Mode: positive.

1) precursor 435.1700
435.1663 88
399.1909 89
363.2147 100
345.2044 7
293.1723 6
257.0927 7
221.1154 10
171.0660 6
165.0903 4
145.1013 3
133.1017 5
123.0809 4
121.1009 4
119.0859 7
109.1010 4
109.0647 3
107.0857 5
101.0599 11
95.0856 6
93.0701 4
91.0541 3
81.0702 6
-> Small ions: 119.0859 C9H11+, 107.0857 C8H11+, 101.0599 C5H9O2+, 95.0856 C7H11+, 81.0702 C6H9+. No confident formula. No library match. Eluted at 9.9 min.

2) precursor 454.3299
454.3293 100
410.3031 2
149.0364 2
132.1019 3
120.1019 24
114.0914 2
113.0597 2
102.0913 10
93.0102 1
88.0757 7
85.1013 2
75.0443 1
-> Ion formula probably C22H49NO6P+. A better scan would help confirm this. Eluted at 10.0 min.

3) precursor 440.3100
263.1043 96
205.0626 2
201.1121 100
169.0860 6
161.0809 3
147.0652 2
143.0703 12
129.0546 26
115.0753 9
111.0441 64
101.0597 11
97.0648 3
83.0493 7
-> Small ions: 143.0703 C7H11O3+, 129.0546 C6H9O3+, 115.0753 C6H11O2+, 111.0441 C6H7O2+, 101.0597 C5H9O2+, 83.0493 C5H7O+. No confident formula. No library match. Eluted at 10.0 min.

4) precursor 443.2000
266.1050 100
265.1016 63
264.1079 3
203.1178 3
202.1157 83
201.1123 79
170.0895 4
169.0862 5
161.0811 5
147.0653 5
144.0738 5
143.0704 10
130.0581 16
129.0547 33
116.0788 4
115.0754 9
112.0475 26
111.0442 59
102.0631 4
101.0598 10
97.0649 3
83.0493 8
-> Small ions: 169.0862 C9H13O3+, 161.0811 C7H13O4+, 143.0704 C7H11O3+, 129.0547 C6H9O3+, 115.0754 C6H11O2+, 111.0442 C6H7O2+, 101.0598 C5H9O2+, 83.0493 C5H7O+. No confident formula. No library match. Eluted at 10.0 min.

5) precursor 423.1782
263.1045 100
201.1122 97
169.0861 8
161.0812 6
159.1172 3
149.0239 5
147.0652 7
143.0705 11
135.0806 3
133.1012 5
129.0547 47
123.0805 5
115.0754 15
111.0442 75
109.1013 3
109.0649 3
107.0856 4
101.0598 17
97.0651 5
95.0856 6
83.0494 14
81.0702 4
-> C19H32ClO8+; most likely C19H31ClO8 as [M+H]+. No structure assigned. Another ion of the same compound would help confirm this. Eluted at 10.0 min.

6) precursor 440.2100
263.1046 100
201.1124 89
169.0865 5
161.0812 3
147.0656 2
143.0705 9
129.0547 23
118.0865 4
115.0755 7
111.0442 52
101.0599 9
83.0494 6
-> Small ions: 143.0705 C7H11O3+, 129.0547 C6H9O3+, 115.0755 C6H11O2+, 111.0442 C6H7O2+, 101.0599 C5H9O2+, 83.0494 C5H7O+. No confident formula. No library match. Eluted at 10.0 min.

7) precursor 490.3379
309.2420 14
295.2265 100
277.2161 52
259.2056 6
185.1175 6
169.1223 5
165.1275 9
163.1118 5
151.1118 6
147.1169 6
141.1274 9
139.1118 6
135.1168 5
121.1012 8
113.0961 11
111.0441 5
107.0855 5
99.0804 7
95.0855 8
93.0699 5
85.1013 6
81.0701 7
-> Small ions: 165.1275 C11H17O+, 141.1274 C9H17O+, 139.1118 C9H15O+, 121.1012 C9H13+, 113.0961 C7H13O+, 99.0804 C6H11O+, 95.0855 C7H11+, 81.0701 C6H9+. Candidate ion formulas, none certain: C25H48NO8+ (score 0.70, explains 89%). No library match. Eluted at 10.0 min.

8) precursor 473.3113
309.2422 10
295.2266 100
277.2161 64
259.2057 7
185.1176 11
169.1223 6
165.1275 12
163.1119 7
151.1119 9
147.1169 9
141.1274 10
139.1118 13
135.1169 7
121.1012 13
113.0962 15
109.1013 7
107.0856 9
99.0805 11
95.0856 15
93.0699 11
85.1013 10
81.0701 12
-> Small ions: 165.1275 C11H17O+, 139.1118 C9H15O+, 121.1012 C9H13+, 113.0962 C7H13O+, 99.0805 C6H11O+, 95.0856 C7H11+, 93.0699 C7H9+, 81.0701 C6H9+. Candidate ion formulas, none certain: C25H45O8+ (score 0.87, explains 100%). Top candidate: [M+H]+ of C25H44O8. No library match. Eluted at 10.0 min.

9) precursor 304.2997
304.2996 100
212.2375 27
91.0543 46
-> Benzododecinium, CCCCCCCCCCCC[N+](C)(C)Cc1ccccc1 or a close isomer (C21H38N, [M]+). Eluted at 10.0 min.
Structure candidates for C21H38N [M]+, most likely first: 0.97 Benzododecinium, CCCCCCCCCCCC[N+](C)(C)Cc1ccccc1; 0.03 none of these

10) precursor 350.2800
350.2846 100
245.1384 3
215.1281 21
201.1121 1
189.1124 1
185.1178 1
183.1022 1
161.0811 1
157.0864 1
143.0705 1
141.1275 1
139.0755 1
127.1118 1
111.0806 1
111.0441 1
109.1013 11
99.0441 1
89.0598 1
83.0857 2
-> Small ions: 143.0705 C7H11O3+, 141.1275 C9H17O+, 127.1118 C8H15O+, 111.0806 C7H11O+, 111.0441 C6H7O2+, 109.1013 C8H13+, 83.0857 C6H11+. No confident formula. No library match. Eluted at 10.0 min.

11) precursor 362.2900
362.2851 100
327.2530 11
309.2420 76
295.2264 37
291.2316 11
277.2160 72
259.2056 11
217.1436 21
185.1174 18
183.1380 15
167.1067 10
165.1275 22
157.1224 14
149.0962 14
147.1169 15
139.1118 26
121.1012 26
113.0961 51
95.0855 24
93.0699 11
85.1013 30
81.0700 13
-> Losses from the precursor: H2O + NH3 to 327.2530. Small ions: 157.1224 C9H17O2+, 149.0962 C10H13O+, 147.1169 C11H15+, 139.1118 C9H15O+, 121.1012 C9H13+, 113.0961 C7H13O+, 95.0855 C7H11+, 85.1013 C6H13+. Candidate ion formulas, none certain: C19H40NO5+ (score 0.85, explains 100%). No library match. Eluted at 10.1 min.

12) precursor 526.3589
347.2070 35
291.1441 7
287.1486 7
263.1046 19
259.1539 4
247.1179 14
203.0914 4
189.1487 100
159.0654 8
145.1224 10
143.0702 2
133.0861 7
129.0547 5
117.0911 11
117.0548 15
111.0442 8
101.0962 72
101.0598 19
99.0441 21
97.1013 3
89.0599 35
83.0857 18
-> [M+NH4]+ of C25H48O10; a weak lead is bis[2-[2-(2-butoxyethoxy)ethoxy]ethyl] pentanedioate, CCCCOCCOCCOCCOC(=O)CCCC(=O)OCCOCCOCCOCCCC or something close to it. Eluted at 10.1 min.
Structure candidates for C25H48O10 [M+NH4]+, most likely first: 0.18 bis[2-[2-(2-butoxyethoxy)ethoxy]ethyl] pentanedioate, CCCCOCCOCCOCCOC(=O)CCCC(=O)OCCOCCOCCOCCCC; 0.82 none of these

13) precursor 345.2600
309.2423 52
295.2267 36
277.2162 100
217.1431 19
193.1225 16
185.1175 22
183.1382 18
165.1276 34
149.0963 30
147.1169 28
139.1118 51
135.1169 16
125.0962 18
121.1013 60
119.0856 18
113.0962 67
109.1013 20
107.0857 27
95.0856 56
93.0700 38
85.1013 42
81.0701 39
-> Small ions: 147.1169 C11H15+, 139.1118 C9H15O+, 121.1013 C9H13+, 113.0962 C7H13O+, 95.0856 C7H11+, 93.0700 C7H9+, 85.1013 C6H13+, 81.0701 C6H9+. No confident formula. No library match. Eluted at 10.2 min.

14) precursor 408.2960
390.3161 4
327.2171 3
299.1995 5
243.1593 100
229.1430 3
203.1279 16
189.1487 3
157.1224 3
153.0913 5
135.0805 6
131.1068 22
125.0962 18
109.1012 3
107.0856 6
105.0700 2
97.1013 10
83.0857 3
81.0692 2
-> Small ions: 153.0913 C9H13O2+, 135.0805 C9H11O+, 131.1068 C7H15O2+, 125.0962 C8H13O+, 107.0856 C8H11+, 97.1013 C7H13+. Candidate ion formulas, none certain: C20H42NO7+ (score 0.09, explains 65%). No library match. Eluted at 10.2 min.

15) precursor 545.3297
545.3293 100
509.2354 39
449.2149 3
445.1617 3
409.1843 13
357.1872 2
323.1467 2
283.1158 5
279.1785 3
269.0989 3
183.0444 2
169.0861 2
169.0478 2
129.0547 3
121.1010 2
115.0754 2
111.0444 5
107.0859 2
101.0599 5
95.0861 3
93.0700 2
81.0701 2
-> Ion formula probably C26H50NaO10+. Another ion of the same compound would help confirm this. Eluted at 10.2 min.

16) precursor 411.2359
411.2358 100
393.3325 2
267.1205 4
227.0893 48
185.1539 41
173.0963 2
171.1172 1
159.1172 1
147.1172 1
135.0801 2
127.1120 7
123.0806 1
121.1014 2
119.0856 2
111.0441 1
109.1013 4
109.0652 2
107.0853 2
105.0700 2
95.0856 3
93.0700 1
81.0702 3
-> Ion formula probably C20H36NaO7+. Eluted at 10.3 min.

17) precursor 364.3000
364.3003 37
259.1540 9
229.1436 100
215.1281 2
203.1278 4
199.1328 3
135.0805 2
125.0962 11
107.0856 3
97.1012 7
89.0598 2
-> Small ions: 125.0962 C8H13O+, 97.1012 C7H13+. No confident formula. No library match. Eluted at 10.3 min.

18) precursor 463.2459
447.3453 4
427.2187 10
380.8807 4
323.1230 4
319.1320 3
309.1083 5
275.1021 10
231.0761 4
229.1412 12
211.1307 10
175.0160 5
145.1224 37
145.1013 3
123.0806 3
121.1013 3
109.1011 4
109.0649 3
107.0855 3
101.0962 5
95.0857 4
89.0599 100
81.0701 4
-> C22H40O8P+; most likely C22H39O8P as [M+H]+. No structure assigned. A better scan would help confirm this. Eluted at 10.3 min.
Structure candidates for C22H39O8P [M+H]+, most likely first: 0.17 CCCCOCCOCCOP(=O)(OCCOCCOCCCC)Oc1ccccc1 (in silico); 0.83 none of these

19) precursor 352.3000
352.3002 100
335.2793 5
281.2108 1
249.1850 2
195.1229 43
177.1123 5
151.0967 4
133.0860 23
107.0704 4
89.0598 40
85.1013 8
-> Ion formula probably C25H38N+. Possibly formed in the source. Some main peaks are unassigned, so the spectrum may be mixed. Eluted at 10.3 min.

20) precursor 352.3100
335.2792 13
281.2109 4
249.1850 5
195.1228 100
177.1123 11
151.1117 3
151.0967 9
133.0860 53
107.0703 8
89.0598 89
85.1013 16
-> Small ions: 151.0967 C6H15O4+, 133.0860 C6H13O3+, 107.0703 C4H11O3+, 89.0598 C4H9O2+, 85.1013 C6H13+. Commonly read as 133.0860 (polyethylene glycol unit), 89.0598 (polyethylene glycol unit), though other structures fit. No confident formula. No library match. Eluted at 10.3 min.

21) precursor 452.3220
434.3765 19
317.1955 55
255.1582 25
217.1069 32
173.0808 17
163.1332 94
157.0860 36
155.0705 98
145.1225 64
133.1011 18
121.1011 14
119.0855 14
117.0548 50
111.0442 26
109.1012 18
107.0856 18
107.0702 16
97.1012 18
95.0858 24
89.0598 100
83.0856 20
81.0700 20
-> [M+NH4]+ of C22H42O8; probably Bis[2-(2-butoxyethoxy)ethyl] hexandioate, CCCCOCCOCCOC(=O)CCCCC(=O)OCCOCCOCCCC or a near isomer. Eluted at 10.3 min.
Structure candidates for C22H42O8 [M+NH4]+, most likely first: 0.16 Bis[2-(2-butoxyethoxy)ethyl] hexandioate, CCCCOCCOCCOC(=O)CCCCC(=O)OCCOCCOCCCC; 0.84 none of these

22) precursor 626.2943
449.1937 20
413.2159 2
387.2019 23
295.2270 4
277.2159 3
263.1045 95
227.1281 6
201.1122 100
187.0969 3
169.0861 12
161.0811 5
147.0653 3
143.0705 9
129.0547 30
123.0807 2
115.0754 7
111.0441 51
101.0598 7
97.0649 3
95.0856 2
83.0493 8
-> Ion formula probably C28H49ClNO12+. Eluted at 10.4 min.

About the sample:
Source given for the study: environmental samples
Mass spectrometer: Q Exactive
Study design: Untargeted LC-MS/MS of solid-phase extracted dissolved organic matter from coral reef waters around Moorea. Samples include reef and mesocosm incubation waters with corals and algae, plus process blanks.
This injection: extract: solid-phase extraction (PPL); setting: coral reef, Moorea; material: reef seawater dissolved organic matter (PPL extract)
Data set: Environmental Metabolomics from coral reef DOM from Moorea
